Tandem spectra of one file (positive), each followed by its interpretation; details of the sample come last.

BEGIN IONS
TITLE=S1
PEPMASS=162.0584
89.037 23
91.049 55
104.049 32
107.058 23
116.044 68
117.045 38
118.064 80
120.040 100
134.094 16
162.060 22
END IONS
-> No formula scored well. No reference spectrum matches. Retention 9.5 min.

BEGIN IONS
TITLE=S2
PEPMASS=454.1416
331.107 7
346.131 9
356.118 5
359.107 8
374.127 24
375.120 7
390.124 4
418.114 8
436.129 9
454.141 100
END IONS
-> Precursor loses H2O to 436.129, CH2O2 + H2O to 390.124. No formula scored well. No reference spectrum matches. Retention 10.5 min.

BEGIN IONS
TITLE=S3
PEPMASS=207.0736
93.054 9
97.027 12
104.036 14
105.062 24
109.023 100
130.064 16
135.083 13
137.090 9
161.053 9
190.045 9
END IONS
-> Formula candidates: C5H11N4O5+ 0.18. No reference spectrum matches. Retention 10.2 min.

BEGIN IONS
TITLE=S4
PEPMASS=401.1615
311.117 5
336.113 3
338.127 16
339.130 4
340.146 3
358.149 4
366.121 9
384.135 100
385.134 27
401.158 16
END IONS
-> Best ion formula, uncertain: C23H21N4O3+. Retention 10.1 min.
Annotated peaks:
- 401.158: C23H21N4O3+ (precursor)
- 384.135: C23H18N3O3+
- 338.127: C22H16N3O+

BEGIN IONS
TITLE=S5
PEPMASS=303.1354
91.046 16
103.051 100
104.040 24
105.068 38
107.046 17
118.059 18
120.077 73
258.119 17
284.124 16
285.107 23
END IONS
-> Likely formula C16H18N2O4 ([M+H]+, ion C16H19N2O4+). Retention 9.9 min.
Annotated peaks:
- 107.046: C2H7N2O3+
- 103.051: C3H7N2O2+

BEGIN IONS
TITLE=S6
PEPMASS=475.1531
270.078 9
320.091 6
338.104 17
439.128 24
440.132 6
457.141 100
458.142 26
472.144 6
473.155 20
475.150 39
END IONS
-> Best ion formula, uncertain: C26H23N2O7+. Retention 10.2 min.
Annotated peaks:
- 475.150: C26H23N2O7+ (precursor)
- 457.141: C26H21N2O6+
- 439.128: C26H19N2O5+
- 338.104: C19H16NO5+
- 320.091: C19H14NO4+
- 270.078: C15H12NO4+

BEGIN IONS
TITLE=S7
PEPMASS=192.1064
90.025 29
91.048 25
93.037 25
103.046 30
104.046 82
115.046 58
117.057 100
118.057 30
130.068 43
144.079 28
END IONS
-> No formula scored well. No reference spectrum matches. Retention 9.9 min.

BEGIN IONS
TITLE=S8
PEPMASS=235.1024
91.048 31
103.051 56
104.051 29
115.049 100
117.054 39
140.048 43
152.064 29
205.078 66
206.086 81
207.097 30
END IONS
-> Small ions: 115.049 C4H7N2O2+. No formula scored well. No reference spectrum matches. Retention 9.6 min.

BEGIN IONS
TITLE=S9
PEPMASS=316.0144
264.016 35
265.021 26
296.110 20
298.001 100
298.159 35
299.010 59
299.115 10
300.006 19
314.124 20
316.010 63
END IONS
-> Formula candidates: C11H10NO8S+ 0.51. Top candidate: [M+H]+ of C11H9NO8S. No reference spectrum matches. Retention 10.3 min.

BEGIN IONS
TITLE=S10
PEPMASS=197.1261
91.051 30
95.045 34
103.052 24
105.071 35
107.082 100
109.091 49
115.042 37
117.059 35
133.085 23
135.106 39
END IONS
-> No formula scored well. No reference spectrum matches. Retention 9.7 min.

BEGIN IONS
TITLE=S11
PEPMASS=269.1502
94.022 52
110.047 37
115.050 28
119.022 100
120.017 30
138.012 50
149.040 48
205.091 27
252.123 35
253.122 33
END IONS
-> Precursor loses NH3 to 252.123. Small ions: 115.050 C4H7N2O2+. No formula scored well. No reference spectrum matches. Retention 9.7 min.

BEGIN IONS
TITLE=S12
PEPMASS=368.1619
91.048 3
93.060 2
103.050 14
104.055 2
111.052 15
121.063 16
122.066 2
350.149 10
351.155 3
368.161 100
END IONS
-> Likely formula C20H21N3O4 ([M+H]+, ion C20H22N3O4+). Retention 10.2 min.
Annotated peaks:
- 368.161: C20H22N3O4+ (precursor)
- 350.149: C20H20N3O3+
- 121.063: C6H7N3+•
- 103.050: C3H7N2O2+

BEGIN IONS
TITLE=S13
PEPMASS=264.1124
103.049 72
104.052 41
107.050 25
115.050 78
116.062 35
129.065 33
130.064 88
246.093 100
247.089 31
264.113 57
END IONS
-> Small ions: 115.050 C4H7N2O2+, 103.049 C3H7N2O2+. No formula scored well. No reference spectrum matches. Retention 10.6 min.

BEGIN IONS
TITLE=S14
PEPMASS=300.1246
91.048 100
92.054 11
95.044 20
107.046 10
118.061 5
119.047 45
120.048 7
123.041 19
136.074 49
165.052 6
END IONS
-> Best ion formula, uncertain: C17H18NO4+. Some main peaks are unassigned, so the spectrum may be mixed. Retention 10.6 min.

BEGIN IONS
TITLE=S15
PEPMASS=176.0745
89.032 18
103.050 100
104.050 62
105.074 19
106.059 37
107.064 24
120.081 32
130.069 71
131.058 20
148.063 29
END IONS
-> Precursor loses CH2O2 to 130.069. No formula scored well. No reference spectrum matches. Retention 10.0 min.

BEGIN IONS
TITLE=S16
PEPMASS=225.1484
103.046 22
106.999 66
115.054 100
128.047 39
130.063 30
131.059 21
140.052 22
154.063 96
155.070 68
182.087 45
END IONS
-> Formula candidates: C13H21O3+ 0.28. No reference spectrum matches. Retention 9.9 min.

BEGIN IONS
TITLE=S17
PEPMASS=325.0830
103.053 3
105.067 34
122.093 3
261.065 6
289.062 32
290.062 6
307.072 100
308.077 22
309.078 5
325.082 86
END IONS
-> Precursor loses H2O to 307.072, 2 H2O to 289.062. Formula candidates: C13H19NaO6P+ 0.18. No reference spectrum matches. Retention 10.1 min.

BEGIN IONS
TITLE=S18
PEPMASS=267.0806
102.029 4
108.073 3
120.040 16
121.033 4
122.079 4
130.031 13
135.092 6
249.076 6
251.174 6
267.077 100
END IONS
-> No formula scored well. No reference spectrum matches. Retention 10.5 min.

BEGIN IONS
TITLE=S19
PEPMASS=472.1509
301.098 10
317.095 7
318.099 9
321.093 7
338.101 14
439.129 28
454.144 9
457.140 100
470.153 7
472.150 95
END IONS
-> Formula candidates: C24H27NO7P+ 0.15. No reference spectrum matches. Retention 10.3 min.

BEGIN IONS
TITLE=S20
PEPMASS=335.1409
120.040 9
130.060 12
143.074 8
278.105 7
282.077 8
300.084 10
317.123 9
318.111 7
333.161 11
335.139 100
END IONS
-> Best ion formula, uncertain: C20H19N2O3+. Retention 10.0 min.

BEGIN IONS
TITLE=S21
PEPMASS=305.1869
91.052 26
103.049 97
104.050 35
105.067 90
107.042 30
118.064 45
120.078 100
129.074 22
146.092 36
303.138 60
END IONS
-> Best ion formula, uncertain: C17H25N2O3+. Retention 9.9 min.

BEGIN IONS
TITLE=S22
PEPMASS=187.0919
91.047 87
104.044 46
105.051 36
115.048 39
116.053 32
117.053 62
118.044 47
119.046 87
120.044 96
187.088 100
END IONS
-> No formula scored well. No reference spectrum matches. Retention 10.4 min.

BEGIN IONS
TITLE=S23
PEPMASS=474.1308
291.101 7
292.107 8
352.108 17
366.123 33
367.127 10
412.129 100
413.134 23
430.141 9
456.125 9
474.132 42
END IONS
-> No formula scored well. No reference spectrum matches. Retention 9.5 min.

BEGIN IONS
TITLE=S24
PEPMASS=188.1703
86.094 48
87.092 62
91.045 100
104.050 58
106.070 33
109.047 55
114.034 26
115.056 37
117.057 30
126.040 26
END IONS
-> No formula scored well. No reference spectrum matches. Retention 9.6 min.

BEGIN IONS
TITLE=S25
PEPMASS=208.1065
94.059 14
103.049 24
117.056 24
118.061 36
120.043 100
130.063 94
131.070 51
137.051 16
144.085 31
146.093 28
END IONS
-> No formula scored well. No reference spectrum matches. Retention 9.7 min.

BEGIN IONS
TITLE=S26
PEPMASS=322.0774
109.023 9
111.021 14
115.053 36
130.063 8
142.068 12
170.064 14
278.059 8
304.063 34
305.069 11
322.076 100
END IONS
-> Best ion formula, uncertain: C11H16NO10+. This spectrum alone may not be enough to confirm it. Retention 10.5 min.

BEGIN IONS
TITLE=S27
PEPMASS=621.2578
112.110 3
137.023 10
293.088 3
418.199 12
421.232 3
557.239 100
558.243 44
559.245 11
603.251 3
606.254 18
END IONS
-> Best ion formula, uncertain: C32H37N4O9+. Retention 10.3 min.
Annotated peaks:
- 557.239: C31H33N4O6+
- 137.023: C7H5O3+
Structure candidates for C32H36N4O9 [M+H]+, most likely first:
- Parabactin, CC1OC(c2ccccc2O)=NC1C(=O)N(CCCCNC(=O)c1cccc(O)c1O)CCCNC(=O)c1cccc(O)c1O, p=0.38
- other, p=0.62

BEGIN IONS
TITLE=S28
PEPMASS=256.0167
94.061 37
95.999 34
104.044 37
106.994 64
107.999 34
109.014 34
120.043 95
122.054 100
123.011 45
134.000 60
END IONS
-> No formula scored well. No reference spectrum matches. Retention 9.5 min.

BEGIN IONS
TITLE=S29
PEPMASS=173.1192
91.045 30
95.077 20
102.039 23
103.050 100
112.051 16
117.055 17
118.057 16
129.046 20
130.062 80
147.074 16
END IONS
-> Precursor loses C4H8 to 117.055. Small ions: 117.055 C5H9O3+. No formula scored well. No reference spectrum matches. Retention 10.6 min.

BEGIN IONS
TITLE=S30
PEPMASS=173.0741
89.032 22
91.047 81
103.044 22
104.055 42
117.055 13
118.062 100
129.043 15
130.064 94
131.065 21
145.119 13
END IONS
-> No formula scored well. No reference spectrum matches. Retention 9.7 min.

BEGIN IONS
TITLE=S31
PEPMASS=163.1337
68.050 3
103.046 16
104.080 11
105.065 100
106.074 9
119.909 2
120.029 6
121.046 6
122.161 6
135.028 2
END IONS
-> Likely formula C8H18O3 ([M+H]+, ion C8H19O3+). Some main peaks are unassigned, so the spectrum may be mixed. Retention 10.1 min.

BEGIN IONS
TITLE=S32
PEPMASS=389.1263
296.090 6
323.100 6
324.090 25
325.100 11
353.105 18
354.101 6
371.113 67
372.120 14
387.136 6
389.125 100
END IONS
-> Precursor loses H2O to 371.113, 2 H2O to 353.105. No formula scored well. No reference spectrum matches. Retention 10.4 min.

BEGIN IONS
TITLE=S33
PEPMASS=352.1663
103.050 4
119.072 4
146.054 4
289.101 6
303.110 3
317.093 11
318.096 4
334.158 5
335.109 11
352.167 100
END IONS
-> No formula scored well. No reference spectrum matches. Retention 10.2 min.

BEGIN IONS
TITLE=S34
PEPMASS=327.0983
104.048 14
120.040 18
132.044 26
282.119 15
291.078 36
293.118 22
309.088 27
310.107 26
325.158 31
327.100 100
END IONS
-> Precursor loses H2O to 309.088, 2 H2O to 291.078. No formula scored well. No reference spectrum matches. Retention 9.9 min.

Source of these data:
Organism: Bacillus velezensis
Mass spectrometer: micrOTOF-Q II
Preparation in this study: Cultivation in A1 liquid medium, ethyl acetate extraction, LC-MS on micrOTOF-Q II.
Medium: A1 liquid medium
Material: culture extract
Extract: ethyl acetate
Title: Dataset Creation from GNPS Molcular Networking - LOTE03
